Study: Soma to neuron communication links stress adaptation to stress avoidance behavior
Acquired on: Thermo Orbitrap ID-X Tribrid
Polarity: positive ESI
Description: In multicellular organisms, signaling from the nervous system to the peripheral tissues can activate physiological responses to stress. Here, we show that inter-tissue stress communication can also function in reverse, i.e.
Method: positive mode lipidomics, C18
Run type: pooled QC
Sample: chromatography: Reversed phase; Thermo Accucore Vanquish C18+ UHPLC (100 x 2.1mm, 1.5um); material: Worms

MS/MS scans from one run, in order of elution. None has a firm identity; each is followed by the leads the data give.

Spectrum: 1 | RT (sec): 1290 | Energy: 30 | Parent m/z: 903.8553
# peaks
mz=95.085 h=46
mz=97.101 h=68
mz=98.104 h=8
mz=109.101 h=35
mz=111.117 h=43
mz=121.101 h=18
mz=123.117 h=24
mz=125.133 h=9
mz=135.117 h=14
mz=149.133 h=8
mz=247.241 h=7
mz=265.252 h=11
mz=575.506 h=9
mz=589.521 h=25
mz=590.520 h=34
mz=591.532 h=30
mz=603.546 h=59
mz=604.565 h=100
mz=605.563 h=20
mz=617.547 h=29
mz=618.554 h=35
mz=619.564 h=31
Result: Ion formula probably C58H112NO5+. The selected precursor is its M+1 isotope peak.

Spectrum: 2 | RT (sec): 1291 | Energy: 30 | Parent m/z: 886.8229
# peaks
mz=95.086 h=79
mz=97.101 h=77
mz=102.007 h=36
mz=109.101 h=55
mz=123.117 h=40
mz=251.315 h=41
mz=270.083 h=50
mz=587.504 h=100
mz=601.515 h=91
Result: Ion formula probably C57H108NO5+.
Annotated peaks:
- 95.086 = C7H11+
- 97.101 = C7H13+
- 109.101 = C8H13+
- 123.117 = C9H15+
- 587.504 = C38H67O4+

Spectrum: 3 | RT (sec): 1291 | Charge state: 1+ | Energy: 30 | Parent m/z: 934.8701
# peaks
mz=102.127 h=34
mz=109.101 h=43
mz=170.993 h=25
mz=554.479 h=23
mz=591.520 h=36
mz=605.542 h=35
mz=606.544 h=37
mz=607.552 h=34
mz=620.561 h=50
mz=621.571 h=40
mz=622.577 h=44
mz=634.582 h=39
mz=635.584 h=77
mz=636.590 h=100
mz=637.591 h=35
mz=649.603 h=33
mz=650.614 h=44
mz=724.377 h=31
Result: Composition C59H114NO6+; not identified further. Likely class: Glycerolipids. The selected precursor is its M+2 isotope peak.

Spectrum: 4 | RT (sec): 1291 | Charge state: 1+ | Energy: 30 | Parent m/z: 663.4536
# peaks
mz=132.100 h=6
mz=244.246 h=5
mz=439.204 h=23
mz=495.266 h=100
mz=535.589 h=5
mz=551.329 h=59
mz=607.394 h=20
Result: [M+H]+ of C42H63O4P, probably Tris(2,4-di-tert-butylphenyl)phosphate, CC(C)(C)c1ccc(OP(=O)(Oc2ccc(C(C)(C)C)cc2C(C)(C)C)Oc2ccc(C(C)(C)C)cc2C(C)(C)C)c(C(C)(C)C)c1. Likely class: Organic phosphoric acids and derivatives.
Annotated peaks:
- 495.266 = C30H40O4P+
- 551.329 = C34H48O4P+
Possible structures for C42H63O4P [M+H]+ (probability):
- 0.80 Tris(2,4-di-tert-butylphenyl)phosphate, CC(C)(C)c1ccc(OP(=O)(Oc2ccc(C(C)(C)C)cc2C(C)(C)C)Oc2ccc(C(C)(C)C)cc2C(C)(C)C)c(C(C)(C)C)c1
- 0.04 tris(3,5-ditert-butylphenyl) phosphate, CC(C)(C)c1cc(OP(=O)(Oc2cc(C(C)(C)C)cc(C(C)(C)C)c2)Oc2cc(C(C)(C)C)cc(C(C)(C)C)c2)cc(C(C)(C)C)c1
- 0.16 not listed

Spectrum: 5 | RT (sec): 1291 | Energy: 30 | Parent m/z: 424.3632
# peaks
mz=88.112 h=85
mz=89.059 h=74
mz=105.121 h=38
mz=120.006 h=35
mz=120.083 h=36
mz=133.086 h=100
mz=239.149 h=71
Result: Composition C22H50NO6+; not identified further. Likely class: Organooxygen compounds. This scan alone may not settle the call.
Annotated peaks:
- 239.149 = C10H23O6+

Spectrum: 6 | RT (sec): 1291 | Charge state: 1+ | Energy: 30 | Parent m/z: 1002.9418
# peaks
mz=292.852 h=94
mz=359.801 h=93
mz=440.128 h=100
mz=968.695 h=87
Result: Ion formula probably C64H124NO6+. Some main peaks are unassigned, so the spectrum may be mixed.

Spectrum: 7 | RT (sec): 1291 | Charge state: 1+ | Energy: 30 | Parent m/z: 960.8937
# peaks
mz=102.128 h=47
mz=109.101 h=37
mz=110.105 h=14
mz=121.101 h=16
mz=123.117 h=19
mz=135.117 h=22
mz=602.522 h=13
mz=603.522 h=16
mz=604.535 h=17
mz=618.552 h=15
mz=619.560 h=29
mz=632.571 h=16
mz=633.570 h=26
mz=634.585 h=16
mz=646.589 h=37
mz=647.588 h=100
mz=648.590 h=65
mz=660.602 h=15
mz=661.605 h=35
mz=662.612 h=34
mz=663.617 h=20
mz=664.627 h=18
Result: Composition C61H118NO6+; not identified further.

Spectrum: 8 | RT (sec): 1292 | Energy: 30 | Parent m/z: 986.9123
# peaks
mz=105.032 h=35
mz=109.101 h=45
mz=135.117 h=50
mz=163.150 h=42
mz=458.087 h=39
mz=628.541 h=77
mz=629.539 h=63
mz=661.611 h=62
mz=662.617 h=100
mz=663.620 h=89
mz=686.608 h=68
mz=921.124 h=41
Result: Composition C63H120NO6+; not identified further.

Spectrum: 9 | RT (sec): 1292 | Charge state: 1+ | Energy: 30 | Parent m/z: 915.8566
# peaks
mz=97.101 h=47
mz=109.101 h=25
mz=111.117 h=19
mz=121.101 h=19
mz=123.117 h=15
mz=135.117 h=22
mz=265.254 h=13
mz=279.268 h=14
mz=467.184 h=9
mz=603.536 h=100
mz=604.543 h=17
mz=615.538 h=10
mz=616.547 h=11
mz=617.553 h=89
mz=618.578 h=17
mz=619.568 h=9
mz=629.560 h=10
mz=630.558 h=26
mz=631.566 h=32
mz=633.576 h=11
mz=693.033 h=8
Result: Ion formula probably C59H112NO5+. The selected precursor is its M+1 isotope peak.

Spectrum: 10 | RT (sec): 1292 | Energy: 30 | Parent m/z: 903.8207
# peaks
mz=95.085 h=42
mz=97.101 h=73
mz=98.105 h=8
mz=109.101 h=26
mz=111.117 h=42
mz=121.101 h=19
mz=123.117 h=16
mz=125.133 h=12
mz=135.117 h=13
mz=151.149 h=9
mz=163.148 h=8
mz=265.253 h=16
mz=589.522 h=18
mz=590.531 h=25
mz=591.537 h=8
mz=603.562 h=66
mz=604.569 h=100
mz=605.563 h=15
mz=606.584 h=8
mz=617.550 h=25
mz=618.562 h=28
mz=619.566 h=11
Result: Composition C57H108NO6+; not identified further. Likely class: Glycerolipids. The selected precursor is its M+1 isotope peak. The spectrum may be mixed.

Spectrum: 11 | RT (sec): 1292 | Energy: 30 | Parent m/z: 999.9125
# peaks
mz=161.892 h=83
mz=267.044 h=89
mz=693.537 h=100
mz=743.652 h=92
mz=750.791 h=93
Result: Ion formula probably C64H120NO6+. The selected precursor is its M+1 isotope peak.

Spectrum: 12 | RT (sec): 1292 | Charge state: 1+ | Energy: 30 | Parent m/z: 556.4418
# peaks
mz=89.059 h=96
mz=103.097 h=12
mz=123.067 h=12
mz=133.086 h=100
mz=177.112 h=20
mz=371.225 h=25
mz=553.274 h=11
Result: Likely Octaethylene glycol monododecyl ether, CCCCCCCCCCCCOCCOCCOCCOCCOCCOCCOCCOCCO or a close isomer (C28H58O9, [M+NH4]+). Likely class: Organooxygen compounds.
Annotated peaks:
- 89.059 = C4H9O2+
- 133.086 = C6H13O3+
- 177.112 = C8H17O4+
Possible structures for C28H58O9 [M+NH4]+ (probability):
- 0.74 Octaethylene glycol monododecyl ether, CCCCCCCCCCCCOCCOCCOCCOCCOCCOCCOCCOCCO
- 0.26 not listed

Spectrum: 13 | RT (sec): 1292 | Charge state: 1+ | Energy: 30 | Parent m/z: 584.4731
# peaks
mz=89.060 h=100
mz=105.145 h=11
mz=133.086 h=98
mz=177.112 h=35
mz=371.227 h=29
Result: [M+NH4]+ of C30H62O9; a weak lead is CCCCCCCCCCCCCCOCCOCCOCCOCCOCCOCCOCCOCCO or something close to it.
Annotated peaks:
- 89.060 = C4H9O2+
- 133.086 = C6H13O3+
- 177.112 = C8H17O4+
- 371.227 = C16H35O9+
Possible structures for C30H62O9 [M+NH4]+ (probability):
- 0.60 CCCCCCCCCCCCCCOCCOCCOCCOCCOCCOCCOCCOCCO
- 0.40 not listed

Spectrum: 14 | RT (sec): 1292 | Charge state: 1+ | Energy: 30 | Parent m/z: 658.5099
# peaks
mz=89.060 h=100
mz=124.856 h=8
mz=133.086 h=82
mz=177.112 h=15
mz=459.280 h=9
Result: Ion C33H72NO11+, likely [M+NH4]+ of C33H68O11; structure open. Likely class: Organooxygen compounds.
Annotated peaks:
- 89.060 = C4H9O2+
- 133.086 = C6H13O3+
- 177.112 = C8H17O4+
- 459.280 = C20H43O11+
Possible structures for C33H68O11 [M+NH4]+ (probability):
- 0.23 C13-Alcohol-10-ethoxylate, CCCCCCCCCCCCCOCCOCCOCCOCCOCCOCCOCCOCCOCCOCCO
- 0.20 CCCCCCCCCCCC(C)OCCOCCOCCOCCOCCOCCOCCOCCOCCOCCO
- 0.05 CC(C)CCCCCCCCCCOCCOCCOCCOCCOCCOCCOCCOCCOCCOCCO
- 0.52 not listed

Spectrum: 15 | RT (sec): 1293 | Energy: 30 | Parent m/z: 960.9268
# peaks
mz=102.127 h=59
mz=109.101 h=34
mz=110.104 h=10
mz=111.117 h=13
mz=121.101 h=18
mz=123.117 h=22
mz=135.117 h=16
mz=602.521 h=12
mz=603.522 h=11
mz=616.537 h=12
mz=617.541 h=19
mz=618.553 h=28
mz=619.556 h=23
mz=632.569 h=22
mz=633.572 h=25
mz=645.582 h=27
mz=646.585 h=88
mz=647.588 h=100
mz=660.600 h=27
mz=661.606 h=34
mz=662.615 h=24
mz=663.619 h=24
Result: Small ions: 135.117 C10H15+, 123.117 C9H15+, 121.101 C9H13+, 111.117 C8H15+, 109.101 C8H13+, 102.127 C6H16N+. No confident formula. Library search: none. The spectrum may be mixed.

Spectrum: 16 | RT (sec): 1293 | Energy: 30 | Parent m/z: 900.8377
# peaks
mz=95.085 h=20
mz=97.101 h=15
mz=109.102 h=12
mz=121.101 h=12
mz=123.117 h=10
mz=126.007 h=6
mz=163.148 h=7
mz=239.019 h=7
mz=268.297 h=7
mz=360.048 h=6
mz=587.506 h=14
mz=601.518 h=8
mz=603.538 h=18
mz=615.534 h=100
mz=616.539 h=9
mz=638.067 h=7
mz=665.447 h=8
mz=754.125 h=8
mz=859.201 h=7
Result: Ion formula probably C58H110NO5+.
Annotated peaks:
- 95.085 = C7H11+
- 97.101 = C7H13+
- 109.102 = C8H13+
- 121.101 = C9H13+
- 123.117 = C9H15+
- 163.148 = C12H19+
- 601.518 = C39H69O4+
- 615.534 = C40H71O4+

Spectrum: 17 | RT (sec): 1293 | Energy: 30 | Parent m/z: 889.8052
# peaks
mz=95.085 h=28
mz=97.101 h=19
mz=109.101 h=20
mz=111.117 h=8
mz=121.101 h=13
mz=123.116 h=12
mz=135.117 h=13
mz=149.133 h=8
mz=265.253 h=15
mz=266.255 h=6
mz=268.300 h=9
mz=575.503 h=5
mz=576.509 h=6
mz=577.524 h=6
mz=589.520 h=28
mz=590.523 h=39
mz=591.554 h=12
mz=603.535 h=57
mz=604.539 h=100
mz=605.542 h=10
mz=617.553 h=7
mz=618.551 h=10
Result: Composition C56H106NO6+; not identified further. The selected precursor is its M+1 isotope peak. The spectrum may be mixed.

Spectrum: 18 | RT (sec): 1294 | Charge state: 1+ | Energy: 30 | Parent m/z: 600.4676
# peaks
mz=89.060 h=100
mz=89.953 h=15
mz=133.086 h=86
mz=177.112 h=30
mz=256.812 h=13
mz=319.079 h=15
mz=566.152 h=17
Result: Likely Polidocanol, CCCCCCCCCCCCOCCOCCOCCOCCOCCOCCOCCOCCOCCO or a close isomer (C30H62O10, [M+NH4]+). Likely class: Organooxygen compounds.
Annotated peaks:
- 89.060 = C4H9O2+
- 133.086 = C6H13O3+
- 177.112 = C8H17O4+
Possible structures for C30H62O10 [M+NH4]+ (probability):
- 0.85 Polidocanol, CCCCCCCCCCCCOCCOCCOCCOCCOCCOCCOCCOCCOCCO
- 0.15 not listed

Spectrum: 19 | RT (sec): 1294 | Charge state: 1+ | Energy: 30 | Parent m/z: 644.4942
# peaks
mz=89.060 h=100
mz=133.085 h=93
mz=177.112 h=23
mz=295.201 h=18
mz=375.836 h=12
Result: [M+NH4]+ of C32H66O11; a weak lead is CCCCCCCCCCCCOCCOCCOCCOCCOCCOCCOCCOCCOCCOCCO or something close to it. Likely class: Organooxygen compounds.
Annotated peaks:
- 89.060 = C4H9O2+
- 133.085 = C6H13O3+
- 177.112 = C8H17O4+
Possible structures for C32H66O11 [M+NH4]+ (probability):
- 0.52 CCCCCCCCCCCCOCCOCCOCCOCCOCCOCCOCCOCCOCCOCCO
- 0.08 CCCCCCOCCOCCOCCOCCOCCOCCOCCOCCOCCOCCOCCCCCC
- 0.40 not listed

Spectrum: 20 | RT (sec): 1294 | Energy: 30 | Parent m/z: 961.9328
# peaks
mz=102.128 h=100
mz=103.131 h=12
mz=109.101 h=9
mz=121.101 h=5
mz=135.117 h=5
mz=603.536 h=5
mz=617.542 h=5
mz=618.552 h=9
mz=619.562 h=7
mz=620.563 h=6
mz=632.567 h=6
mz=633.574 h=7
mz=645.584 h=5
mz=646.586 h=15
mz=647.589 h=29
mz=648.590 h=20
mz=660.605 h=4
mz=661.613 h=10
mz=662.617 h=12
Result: Small ions: 109.101 C8H13+, 102.128 C6H16N+. No confident formula. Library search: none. The spectrum may be mixed.

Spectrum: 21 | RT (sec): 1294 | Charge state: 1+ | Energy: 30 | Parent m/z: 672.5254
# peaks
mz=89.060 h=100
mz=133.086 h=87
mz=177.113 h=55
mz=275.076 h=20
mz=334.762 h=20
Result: Ion C34H74NO11+, likely [M+NH4]+ of C34H70O11; structure open.
Annotated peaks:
- 89.060 = C4H9O2+
- 133.086 = C6H13O3+
- 177.113 = C8H17O4+
Possible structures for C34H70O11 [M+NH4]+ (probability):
- 0.18 CCCCCCCCCCCCCCOCCOCCOCCOCCOCCOCCOCCOCCOCCOCCO
- 0.04 CCCCCCCOCCOCCOCCOCCOCCOCCOCCOCCOCCOCCOCCCCCCC
- 0.04 CCCCCCCCOCCOCCOCCOCCOCCOCCOCCOCCOCCOCCOCCCCCC
- 0.74 not listed

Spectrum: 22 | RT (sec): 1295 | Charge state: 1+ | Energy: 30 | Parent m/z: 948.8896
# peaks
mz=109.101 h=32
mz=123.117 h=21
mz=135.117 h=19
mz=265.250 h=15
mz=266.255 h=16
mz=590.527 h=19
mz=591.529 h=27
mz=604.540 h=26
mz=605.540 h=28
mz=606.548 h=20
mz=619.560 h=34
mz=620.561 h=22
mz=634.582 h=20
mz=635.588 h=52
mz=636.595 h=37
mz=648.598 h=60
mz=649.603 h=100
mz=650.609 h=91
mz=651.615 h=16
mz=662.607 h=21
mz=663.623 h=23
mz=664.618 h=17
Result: Ion formula probably C60H116NO6+. The selected precursor is its M+2 isotope peak.
